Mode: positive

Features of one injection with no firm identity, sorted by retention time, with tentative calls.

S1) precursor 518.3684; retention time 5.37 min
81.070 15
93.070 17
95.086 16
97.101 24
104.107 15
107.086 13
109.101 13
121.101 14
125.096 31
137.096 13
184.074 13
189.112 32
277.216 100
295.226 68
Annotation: Formula candidates: C27H52NO8+ (96% of fragment height). Under C27H52NO8+: fragment formulas: 295.226 C18H31O3+, 277.216 C18H29O2+, 189.112 C9H17O4+, 137.096 C9H13O+, 125.096 C8H13O+, 121.101 C9H13+, 109.101 C8H13+, 107.086 C8H11+, 97.101 C7H13+, 95.086 C7H11+, 93.070 C7H9+, 81.070 C6H9+.

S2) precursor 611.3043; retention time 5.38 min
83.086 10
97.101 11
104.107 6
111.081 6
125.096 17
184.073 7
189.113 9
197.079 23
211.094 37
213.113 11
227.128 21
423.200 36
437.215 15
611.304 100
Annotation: Best ion formula, uncertain: C29H48NaO12+.
Annotated peaks: 83.086 = C6H11+ | 97.101 = C7H13+ | 111.081 = C7H11O+ | 125.096 = C8H13O+ | 184.073 = C9H12O4+• | 189.113 = C9H17O4+ | 197.079 = C8H14NaO4+ | 211.094 = C9H16NaO4+ | 213.113 = C11H17O4+ | 227.128 = C12H19O4+ | 611.304 = C29H48NaO12+ precursor

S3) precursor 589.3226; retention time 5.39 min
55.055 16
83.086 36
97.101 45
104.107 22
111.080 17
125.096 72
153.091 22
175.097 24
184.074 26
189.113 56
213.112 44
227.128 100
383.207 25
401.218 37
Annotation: Best ion formula, uncertain: C29H49O12+.
Annotated peaks: 55.055 = C4H7+ | 83.086 = C6H11+ | 97.101 = C7H13+ | 111.080 = C7H11O+ | 125.096 = C8H13O+ | 153.091 = C9H13O2+ | 175.097 = C8H15O4+ | 184.074 = C9H12O4+• | 189.113 = C9H17O4+ | 213.112 = C11H17O4+ | 227.128 = C12H19O4+ | 383.207 = C20H31O7+ | 401.218 = C20H33O8+

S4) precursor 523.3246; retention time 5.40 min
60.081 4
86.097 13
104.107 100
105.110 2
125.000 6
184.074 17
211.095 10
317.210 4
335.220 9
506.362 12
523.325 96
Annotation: Low-mass fragments fit 104.107 C5H14NO+, 86.097 C5H12N+. Commonly read as 104.107 (choline), though other structures fit.

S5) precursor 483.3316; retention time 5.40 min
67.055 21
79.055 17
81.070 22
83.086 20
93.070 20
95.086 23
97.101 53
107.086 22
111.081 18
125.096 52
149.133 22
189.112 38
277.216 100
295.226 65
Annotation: Best ion formula, uncertain: C27H47O7+. This spectrum alone may not be enough to confirm it.
Annotated peaks: 67.055 = C5H7+ | 79.055 = C6H7+ | 81.070 = C6H9+ | 83.086 = C6H11+ | 93.070 = C7H9+ | 95.086 = C7H11+ | 97.101 = C7H13+ | 107.086 = C8H11+ | 111.081 = C7H11O+ | 125.096 = C8H13O+ | 149.133 = C11H17+ | 189.112 = C9H17O4+ | 277.216 = C18H29O2+ | 295.226 = C18H31O3+

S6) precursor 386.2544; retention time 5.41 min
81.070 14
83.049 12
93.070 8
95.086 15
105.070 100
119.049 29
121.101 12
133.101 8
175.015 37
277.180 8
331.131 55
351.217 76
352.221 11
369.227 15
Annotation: Best ion formula, uncertain: C20H36NO6+. Another ion of the same compound would help confirm this.
Annotated peaks: 81.070 = C6H9+ | 83.049 = C5H7O+ | 93.070 = C7H9+ | 95.086 = C7H11+ | 105.070 = C8H9+ | 119.049 = C8H7O+ | 121.101 = C9H13+ | 133.101 = C10H13+ | 277.180 = C17H25O3+ | 351.217 = C20H31O5+ loss of H2O + NH3 | 369.227 = C20H33O6+ loss of NH3

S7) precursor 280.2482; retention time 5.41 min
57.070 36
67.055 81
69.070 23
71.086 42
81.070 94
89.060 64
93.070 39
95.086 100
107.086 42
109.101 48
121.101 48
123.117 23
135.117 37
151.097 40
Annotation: Low-mass fragments fit 71.086 C5H11+, 69.070 C5H9+, 67.055 C5H7+, 57.070 C4H9+.

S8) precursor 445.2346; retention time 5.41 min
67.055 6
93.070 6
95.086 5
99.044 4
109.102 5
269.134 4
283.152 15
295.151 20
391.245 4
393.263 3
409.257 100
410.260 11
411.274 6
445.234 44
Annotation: Low-mass fragments fit 109.102 C8H13+, 93.070 C7H9+, 67.055 C5H7+.
